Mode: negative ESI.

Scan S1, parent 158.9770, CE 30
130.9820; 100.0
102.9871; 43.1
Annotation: Likely magnesium adduct ion: MgC3H3O6-. Estimated probability 0.86. tR 10.2 min.

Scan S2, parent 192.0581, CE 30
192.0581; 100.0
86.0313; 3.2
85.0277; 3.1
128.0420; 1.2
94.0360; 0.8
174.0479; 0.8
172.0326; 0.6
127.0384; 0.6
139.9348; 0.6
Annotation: The ion is C7H11O6-. What was isolated is the M+1 isotope of that ion. tR 10.1 min.

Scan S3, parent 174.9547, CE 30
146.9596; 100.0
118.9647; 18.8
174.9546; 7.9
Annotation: Likely calcium adduct ion: CaC3H3O6-. Estimated probability 0.89. tR 10.4 min.

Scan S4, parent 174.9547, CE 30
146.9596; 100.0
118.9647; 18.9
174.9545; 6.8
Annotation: Likely calcium adduct ion: CaC3H3O6-. Estimated probability 0.89. tR 10.4 min.

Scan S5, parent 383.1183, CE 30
191.0548; 100.0 = C7H11O6-
198.1611; 5.8
Annotation: Ion formula probably C14H23O12-. Estimated probability 0.58. tR 10.3 min.

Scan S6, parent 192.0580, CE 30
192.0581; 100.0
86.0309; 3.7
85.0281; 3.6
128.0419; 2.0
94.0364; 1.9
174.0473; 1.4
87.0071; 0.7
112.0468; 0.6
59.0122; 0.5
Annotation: The ion is C7H11O6-. What was isolated is the M+1 isotope of that ion. tR 10.4 min.

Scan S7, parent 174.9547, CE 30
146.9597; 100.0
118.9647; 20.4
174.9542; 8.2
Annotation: Likely inorganic or metal-containing ion. A better scan would help confirm this. Estimated probability 0.78. tR 10.2 min.

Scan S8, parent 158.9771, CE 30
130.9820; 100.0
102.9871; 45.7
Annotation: Likely magnesium adduct ion: MgC3H3O6-. Estimated probability 0.86. tR 10.2 min.

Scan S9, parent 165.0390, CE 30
75.0072; 100.0 = C2H3O3- (C3H6O3 lost)
165.0389; 74.3 = C5H9O6- (precursor)
129.0177; 13.4 = C5H5O4- (2 H2O lost)
147.0284; 9.5 = C5H7O5- (H2O lost)
59.0122; 7.7
Annotation: [M-H]- of C5H10O6, probably Xylonic acid, O=C(O)C(O)C(O)C(O)CO. Class: Organooxygen compounds. Estimated probability 0.80. tR 10.4 min.
Ranked candidates for C5H10O6 [M-H]-: Xylonic acid, O=C(O)C(O)C(O)C(O)CO (0.80); none of these (0.20)

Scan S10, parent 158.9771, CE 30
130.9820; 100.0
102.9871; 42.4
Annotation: Likely magnesium adduct ion: MgC3H3O6-. Estimated probability 0.86. tR 10.4 min.

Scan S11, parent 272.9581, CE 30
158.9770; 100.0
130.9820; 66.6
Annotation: Likely inorganic or metal-containing ion. A better scan would help confirm this. Estimated probability 0.78. tR 10.3 min.

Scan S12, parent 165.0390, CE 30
75.0072; 100.0 = C2H3O3- (C3H6O3 lost)
165.0390; 79.7 = C5H9O6- (precursor)
129.0178; 17.5 = C5H5O4- (2 H2O lost)
147.0287; 13.4 = C5H7O5- (H2O lost)
59.0121; 5.4
99.0072; 4.3 = C4H3O3- (CH6O3 lost)
Annotation: [M-H]- of C5H10O6, probably Xylonic acid, O=C(O)C(O)C(O)C(O)CO. Class: Organooxygen compounds. Estimated probability 0.79. tR 10.2 min.
Ranked candidates for C5H10O6 [M-H]-: Xylonic acid, O=C(O)C(O)C(O)C(O)CO (0.79); none of these (0.21)

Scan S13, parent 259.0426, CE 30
191.0548; 100.0 = C7H11O6- (CHNaO2 lost)
231.0349; 16.1
180.9978; 5.3 = C4H5O8- (C4H7Na lost)
Annotation: [M-H+HCOONa]- of C7H12O6; best candidate, uncertain: Quinic acid, O=C(O)C1(O)CC(O)C(O)C(O)C1. Class: Organooxygen compounds. Another ion of the same compound would help confirm this. Estimated probability 0.67. tR 10.3 min.

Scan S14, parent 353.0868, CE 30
191.0547; 100.0 = C7H11O6-
179.0334; 27.5 = C9H7O4-
173.0444; 18.9 = C7H9O5-
135.0432; 11.0 = C8H7O2-
Annotation: [M-H]- of C16H18O9; best candidate, uncertain: Chlorogenic Acid, O=C(C=Cc1ccc(O)c(O)c1)OC1CC(O)(C(=O)O)CC(O)C1O. Class: Cinnamic acids and derivatives. Estimated probability 0.54. tR 10.3 min.
Ranked candidates for C16H18O9 [M-H]-: Chlorogenic Acid, O=C(C=Cc1ccc(O)c(O)c1)OC1CC(O)(C(=O)O)CC(O)C1O (0.54); 1-Caffeoylquinic acid, O=C(C=Cc1ccc(O)c(O)c1)OC1(C(=O)O)CC(O)C(O)C(O)C1 (0.05); Cryptochlorogenic acid, O=C(C=Cc1ccc(O)c(O)c1)OC1C(O)CC(O)(C(=O)O)CC1O (0.05); none of these (0.36)

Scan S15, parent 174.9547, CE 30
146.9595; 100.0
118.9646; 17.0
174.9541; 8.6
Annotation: Likely calcium adduct ion: CaC3H3O6-. Estimated probability 0.89. tR 10.2 min.

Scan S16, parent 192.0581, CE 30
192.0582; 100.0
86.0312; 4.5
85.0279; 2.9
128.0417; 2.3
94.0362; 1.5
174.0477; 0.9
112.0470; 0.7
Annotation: The ion is C7H11O6-. What was isolated is the M+1 isotope of that ion. tR 10.2 min.

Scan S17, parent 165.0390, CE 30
75.0072; 100.0 = C2H3O3- (C3H6O3 lost)
165.0391; 80.4 = C5H9O6- (precursor)
129.0177; 13.2 = C5H5O4- (2 H2O lost)
147.0285; 12.2 = C5H7O5- (H2O lost)
59.0122; 8.1
Annotation: [M-H]- of C5H10O6, probably Xylonic acid, O=C(O)C(O)C(O)C(O)CO. Class: Organooxygen compounds. Estimated probability 0.79. tR 10.3 min.
Ranked candidates for C5H10O6 [M-H]-: Xylonic acid, O=C(O)C(O)C(O)C(O)CO (0.79); none of these (0.21)

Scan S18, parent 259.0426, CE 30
191.0549; 100.0 = C7H11O6- (CHNaO2 lost)
231.0345; 8.2
Annotation: [M-H+HCOONa]- of C7H12O6; best candidate, uncertain: Quinic acid, O=C(O)C1(O)CC(O)C(O)C(O)C1. Class: Organooxygen compounds. Another ion of the same compound would help confirm this. Estimated probability 0.69. tR 10.4 min.

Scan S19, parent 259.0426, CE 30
191.0548; 100.0 = C7H11O6- quinate
231.0348; 10.7
Annotation: [M-H+HCOONa]- of C7H12O6, probably Quinic acid, O=C(O)C1(O)CC(O)C(O)C(O)C1. Class: Organooxygen compounds. Another ion of the same compound would help confirm this. Estimated probability 0.71. tR 10.3 min.

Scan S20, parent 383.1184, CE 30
191.0547; 100.0 = C7H11O6-
198.1780; 5.7
Annotation: Ion formula probably C14H23O12-. A better scan would help confirm this. Estimated probability 0.85. tR 10.3 min.

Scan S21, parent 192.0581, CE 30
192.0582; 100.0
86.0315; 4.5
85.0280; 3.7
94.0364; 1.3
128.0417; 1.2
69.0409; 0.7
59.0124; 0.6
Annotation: Ion formula probably C7H11O6-. What was isolated is the M+1 isotope of that ion. tR 10.2 min.

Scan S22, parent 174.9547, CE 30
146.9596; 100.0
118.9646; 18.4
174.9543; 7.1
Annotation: Likely calcium adduct ion: CaC3H3O6-. Estimated probability 0.89. tR 10.3 min.

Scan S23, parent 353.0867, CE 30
191.0547; 100.0 = C7H11O6-
179.0337; 21.7 = C9H7O4-
173.0440; 17.6 = C7H9O5-
135.0434; 10.5 = C8H7O2-
Annotation: [M-H]- of C16H18O9; best candidate, uncertain: Chlorogenic Acid, O=C(C=Cc1ccc(O)c(O)c1)OC1CC(O)(C(=O)O)CC(O)C1O. Class: Cinnamic acids and derivatives. Estimated probability 0.54. tR 10.2 min.
Ranked candidates for C16H18O9 [M-H]-: Chlorogenic Acid, O=C(C=Cc1ccc(O)c(O)c1)OC1CC(O)(C(=O)O)CC(O)C1O (0.54); 1-Caffeoylquinic acid, O=C(C=Cc1ccc(O)c(O)c1)OC1(C(=O)O)CC(O)C(O)C(O)C1 (0.05); Cryptochlorogenic acid, O=C(C=Cc1ccc(O)c(O)c1)OC1C(O)CC(O)(C(=O)O)CC1O (0.05); none of these (0.36)

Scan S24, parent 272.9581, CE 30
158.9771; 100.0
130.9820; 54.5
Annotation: Likely inorganic or metal-containing ion. Estimated probability 0.80. tR 10.2 min.

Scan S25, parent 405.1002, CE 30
191.0547; 100.0 = C7H11O6-
405.1004; 29.5 = C14H22NaO12- (precursor)
Annotation: Ion formula probably C14H22NaO12-. Another ion of the same compound would help confirm this. Estimated probability 0.81. tR 10.3 min.

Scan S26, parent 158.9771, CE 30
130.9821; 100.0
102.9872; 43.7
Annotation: Likely magnesium adduct ion: MgC3H3O6-. Estimated probability 0.86. tR 10.4 min.

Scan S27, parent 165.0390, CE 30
75.0072; 100.0 = C2H3O3- (C3H6O3 lost)
165.0390; 83.3 = C5H9O6- (precursor)
129.0178; 14.4 = C5H5O4- (2 H2O lost)
147.0284; 13.6 = C5H7O5- (H2O lost)
59.0123; 9.6
87.0075; 5.8 = C3H3O3- (C2H6O3 lost)
Annotation: [M-H]- of C5H10O6, probably Xylonic acid, O=C(O)C(O)C(O)C(O)CO. Class: Organooxygen compounds. Estimated probability 0.80. tR 10.3 min.
Ranked candidates for C5H10O6 [M-H]-: Xylonic acid, O=C(O)C(O)C(O)C(O)CO (0.80); none of these (0.20)

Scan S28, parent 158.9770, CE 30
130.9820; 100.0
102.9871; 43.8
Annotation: Likely magnesium adduct ion: MgC3H3O6-. Estimated probability 0.86. tR 10.3 min.

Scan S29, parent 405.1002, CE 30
191.0547; 100.0 = C7H11O6-
405.0997; 40.2 = C14H22NaO12- (precursor)
Annotation: Ion formula probably C14H22NaO12-. Another ion of the same compound would help confirm this. Estimated probability 0.85. tR 10.3 min.

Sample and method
Organism: Homo sapiens
Mass spectrometer: Thermo Q Exactive Plus Orbitrap
Run details: method: HILIC, negative mode; material: jejunum lumen supernatant; time: time point 10; factor: Time point 10
Dataset: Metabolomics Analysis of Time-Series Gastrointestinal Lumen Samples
